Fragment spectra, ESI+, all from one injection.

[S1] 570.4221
Main peaks (> 25 %): 227.200 [C14H27O2+]
Other peaks (≤ 25 %): 89.059 [C4H9O2+] 133.085 [C6H13O3+] 228.204 553.395 [C28H57O10+ (NH3 lost)] 570.421 [C28H60NO10+ precursor]
Interpretation: Likely CCCCCCCCCCCC(=O)OCCOCCOCCOCCOCCOCCOCCOCCO or a close isomer (C28H56O10, [M+NH4]+). Likely class: Fatty Acyls. Retention time: 4.3 min.
Candidates for C28H56O10 [M+NH4]+, with the chance of each: CCCCCCCCCCCC(=O)OCCOCCOCCOCCOCCOCCOCCOCCO (0.76); something else (0.24)

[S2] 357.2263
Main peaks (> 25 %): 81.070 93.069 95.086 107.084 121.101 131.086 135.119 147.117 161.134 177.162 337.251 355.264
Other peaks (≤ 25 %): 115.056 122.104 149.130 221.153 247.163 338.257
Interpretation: Ion formula probably C19H33O6+. Retention time: 3.8 min.

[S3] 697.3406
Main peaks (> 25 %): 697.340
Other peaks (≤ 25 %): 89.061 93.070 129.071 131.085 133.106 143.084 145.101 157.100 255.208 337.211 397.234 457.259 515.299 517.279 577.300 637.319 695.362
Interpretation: Mass differences fit C2H4O2 to 637.319. Small ions: 143.084 C11H11+, 131.085 C10H11+, 93.070 C7H9+. Retention time: 4.0 min.

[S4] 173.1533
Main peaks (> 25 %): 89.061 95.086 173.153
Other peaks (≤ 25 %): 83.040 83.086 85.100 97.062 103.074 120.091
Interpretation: Likely formula C10H20O2 ([M+H]+, ion C10H21O2+). Retention time: 4.0 min.

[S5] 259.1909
Main peaks (> 25 %): 101.059 [C5H9O2+ (C9H18O2 lost)] 111.043 [C6H7O2+ (C8H20O2 lost)] 129.054 [C6H9O3+ (C8H18O lost)] 147.061
Other peaks (≤ 25 %): 83.045 85.083 86.055 87.044 [C4H7O2+ (C10H20O2 lost)] 102.061 141.066 154.943 184.195 210.221 212.189 212.238 214.751 223.204 226.892
Interpretation: Ion formula probably C14H27O4+. A better scan would help confirm this. Retention time: 3.9 min.

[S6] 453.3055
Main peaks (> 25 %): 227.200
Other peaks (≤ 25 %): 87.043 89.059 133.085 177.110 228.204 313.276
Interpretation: Small ions: 89.059 C4H9O2+, 87.043 C4H7O2+. Commonly read as 89.059 (polyethylene glycol unit), though other structures fit. Ranked ion formulas (unconfirmed): C23H41N4O5+ 0.30. Retention time: 4.1 min.

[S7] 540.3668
Main peaks (> 25 %): 120.079 [C8H10N+] 166.084 504.346 [C33H46NO3+ (2 H2O lost)] 505.351 537.268
Other peaks (≤ 25 %): 89.060 121.081 131.086 149.096 [C10H13O+] 173.135 201.161 239.179 [C18H23+] 255.211 339.266 [C24H35O+] 417.230 522.354 [C33H48NO4+ (H2O lost)] 537.335 538.273
Interpretation: Tentatively Phenylalanine conjugated chenodeoxycholic acid, CC(CCC(=O)NC(Cc1ccccc1)C(=O)O)C1CCC2C3C(O)CC4CC(O)CCC4(C)C3CCC12C or a related isomer (C33H49NO5, [M+H]+). Likely class: Steroids and steroid derivatives. Retention time: 3.8 min.
Candidates for C33H49NO5 [M+H]+, with the chance of each: Phenylalanine conjugated chenodeoxycholic acid, CC(CCC(=O)NC(Cc1ccccc1)C(=O)O)C1CCC2C3C(O)CC4CC(O)CCC4(C)C3CCC12C (0.37); Phe-DCA, CC(CCC(=O)NC(Cc1ccccc1)C(=O)O)C1CCC2C3CCC4CC(O)CCC4(C)C3CC(O)C12C (0.14); CC(CCC(=O)NC(CC(=O)O)c1ccccc1)C1CCC2C3C(O)CC4CC(O)CCC4(C)C3CCC12C (0.04); COC(=O)c1ccc(CNC(=O)CCC(C)C2CCC3C4C(O)CC5CC(O)CCC5(C)C4CCC23C)cc1 (0.04); something else (0.41)

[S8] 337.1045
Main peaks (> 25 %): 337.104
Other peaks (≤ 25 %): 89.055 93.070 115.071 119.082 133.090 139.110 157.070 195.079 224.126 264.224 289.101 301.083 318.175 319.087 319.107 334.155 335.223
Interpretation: The ion is C18H18NaO5+. Another ion of the same compound would help confirm this. Retention time: 3.9 min.

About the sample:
Species: Homo sapiens
Mass spectrometer: maXis
Method: RP C18 LC-MS/MS positive, maXis qTOF
Material: feces (swab extract)
Extract: 90% ethanol
Study: AMG 500 antibiotics 09222016
Tags: Fecal, American Gut, antibiotic
